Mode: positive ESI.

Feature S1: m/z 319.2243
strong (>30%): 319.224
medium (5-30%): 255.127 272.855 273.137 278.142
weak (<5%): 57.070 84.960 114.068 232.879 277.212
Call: Composition C18H32NaO3+; not identified further. This ion alone may not settle the call. Retention time: 7.0 min.

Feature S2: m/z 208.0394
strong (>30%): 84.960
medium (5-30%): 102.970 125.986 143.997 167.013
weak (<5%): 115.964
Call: Probably not a sample metabolite as such: calcium adduct ion, CaC7H10N3O2+. Estimated probability 0.80. Retention time: 7.0 min.

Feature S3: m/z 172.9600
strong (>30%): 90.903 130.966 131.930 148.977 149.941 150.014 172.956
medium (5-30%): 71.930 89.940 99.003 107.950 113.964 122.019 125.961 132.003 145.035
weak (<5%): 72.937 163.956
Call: Likely inorganic or metal-containing ion. Estimated probability 0.80. Retention time: 7.0 min.

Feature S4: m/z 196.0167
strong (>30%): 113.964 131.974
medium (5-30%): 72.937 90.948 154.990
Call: Likely inorganic or metal-containing ion. Estimated probability 0.80. Retention time: 7.0 min.

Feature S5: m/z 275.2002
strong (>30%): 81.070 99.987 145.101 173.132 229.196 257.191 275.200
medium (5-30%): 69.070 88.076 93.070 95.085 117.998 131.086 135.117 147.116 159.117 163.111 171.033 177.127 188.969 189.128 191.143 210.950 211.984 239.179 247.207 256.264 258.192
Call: Mass differences fit H2O to 257.191, 2 H2O to 239.179, CH2O2 to 229.196. Low-mass fragments fit 173.132 C13H17+, 159.117 C12H15+, 145.101 C11H13+, 135.117 C10H15+, 81.070 C6H9+. Retention time: 7.0 min.

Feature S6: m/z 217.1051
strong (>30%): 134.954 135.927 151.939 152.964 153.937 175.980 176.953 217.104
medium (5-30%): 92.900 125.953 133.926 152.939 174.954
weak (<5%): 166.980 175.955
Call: Likely inorganic or metal-containing ion. Estimated probability 0.80. Retention time: 7.0 min.

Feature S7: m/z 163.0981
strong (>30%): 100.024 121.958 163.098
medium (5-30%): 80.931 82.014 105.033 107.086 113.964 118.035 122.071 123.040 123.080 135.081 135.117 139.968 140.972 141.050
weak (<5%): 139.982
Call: Low-mass fragments fit 135.081 C9H11O+, 122.071 C6H8N3+, 107.086 C8H11+. Retention time: 7.0 min.

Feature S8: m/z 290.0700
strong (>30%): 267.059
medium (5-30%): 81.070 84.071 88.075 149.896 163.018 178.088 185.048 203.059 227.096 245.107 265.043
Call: Low-mass fragments fit 88.075 C4H10NO+, 81.070 C6H9+. Retention time: 7.0 min.

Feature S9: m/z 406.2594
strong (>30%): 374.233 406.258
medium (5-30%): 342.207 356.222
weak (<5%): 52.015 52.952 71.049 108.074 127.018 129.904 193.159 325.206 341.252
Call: C23H36NO5+; most likely C23H35NO5 as [M+H]+. No structure assigned. Likely class: Prenol lipids. Estimated probability 0.76. Retention time: 7.0 min.

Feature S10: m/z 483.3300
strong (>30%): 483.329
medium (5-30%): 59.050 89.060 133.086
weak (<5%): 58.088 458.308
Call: Tentative formulas, best first: C27H47O7+ (score 0.20, explains 75%). Low-mass fragments fit 133.086 C6H13O3+, 89.060 C4H9O2+, 59.050 C3H7O+. Possible markers: 133.086 (polyethylene glycol unit), 89.060 (polyethylene glycol unit). Retention time: 7.0 min.

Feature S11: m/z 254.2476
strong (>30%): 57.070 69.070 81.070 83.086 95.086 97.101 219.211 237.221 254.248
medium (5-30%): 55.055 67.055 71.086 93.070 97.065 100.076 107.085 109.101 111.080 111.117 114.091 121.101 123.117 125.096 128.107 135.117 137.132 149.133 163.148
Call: C16H32NO+; most likely C16H31NO as [M+H]+. No structure assigned. Estimated probability 0.75. Retention time: 7.0 min.

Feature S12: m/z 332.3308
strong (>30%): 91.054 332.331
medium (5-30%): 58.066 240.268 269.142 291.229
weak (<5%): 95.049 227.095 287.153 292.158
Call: Composition C23H42N+; not identified further. A better scan would help confirm this. Estimated probability 0.96. Retention time: 7.0 min.

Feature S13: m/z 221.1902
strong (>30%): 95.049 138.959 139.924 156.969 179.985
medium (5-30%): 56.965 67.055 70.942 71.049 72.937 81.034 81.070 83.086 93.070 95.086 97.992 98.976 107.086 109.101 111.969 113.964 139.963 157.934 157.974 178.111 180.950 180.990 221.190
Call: C15H25O+; most likely C15H24O as [M+H]+. No structure assigned. Some main peaks are unassigned, so the spectrum may be mixed. Retention time: 7.0 min.

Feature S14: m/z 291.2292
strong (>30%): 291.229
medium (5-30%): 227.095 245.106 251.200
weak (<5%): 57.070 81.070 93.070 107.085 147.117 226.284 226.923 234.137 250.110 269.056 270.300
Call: Composition C17H32NaO2+; not identified further. This ion alone may not settle the call. Retention time: 7.1 min.

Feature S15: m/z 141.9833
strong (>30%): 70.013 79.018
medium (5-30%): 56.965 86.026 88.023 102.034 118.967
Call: Low-mass fragments fit 79.018 C5H3O+. Retention time: 7.1 min.

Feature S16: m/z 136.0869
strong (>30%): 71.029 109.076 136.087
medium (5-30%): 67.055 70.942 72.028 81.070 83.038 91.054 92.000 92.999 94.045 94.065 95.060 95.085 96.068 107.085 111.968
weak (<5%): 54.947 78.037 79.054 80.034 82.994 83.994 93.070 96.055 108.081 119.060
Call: Ion formula probably C7H10N3+. Retention time: 7.1 min.

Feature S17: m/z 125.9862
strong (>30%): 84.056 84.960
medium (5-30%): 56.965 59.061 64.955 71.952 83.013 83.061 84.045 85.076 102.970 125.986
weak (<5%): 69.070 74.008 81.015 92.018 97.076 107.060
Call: Not annotated. Retention time: 7.1 min.

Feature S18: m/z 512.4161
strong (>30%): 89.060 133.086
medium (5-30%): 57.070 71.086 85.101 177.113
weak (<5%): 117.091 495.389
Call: Tentatively Dodecylheptaglycol, CCCCCCCCCCCCOCCOCCOCCOCCOCCOCCOCCO or a related isomer (C26H54O8, [M+NH4]+). Likely class: Organooxygen compounds. Estimated probability 0.53. Retention time: 7.1 min.
Candidates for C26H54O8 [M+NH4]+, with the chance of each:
- Dodecylheptaglycol, CCCCCCCCCCCCOCCOCCOCCOCCOCCOCCOCCO 53%
- none of these 47%

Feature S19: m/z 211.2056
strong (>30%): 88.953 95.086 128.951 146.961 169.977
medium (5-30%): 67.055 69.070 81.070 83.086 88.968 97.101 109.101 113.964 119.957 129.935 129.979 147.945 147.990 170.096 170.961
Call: Composition C14H27O+; not identified further. Some main peaks are unassigned, so the spectrum may be mixed. Retention time: 7.1 min.

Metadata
Instrument: Q Exactive
Sample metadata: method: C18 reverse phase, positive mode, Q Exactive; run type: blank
Title: ONR Primary - plasma
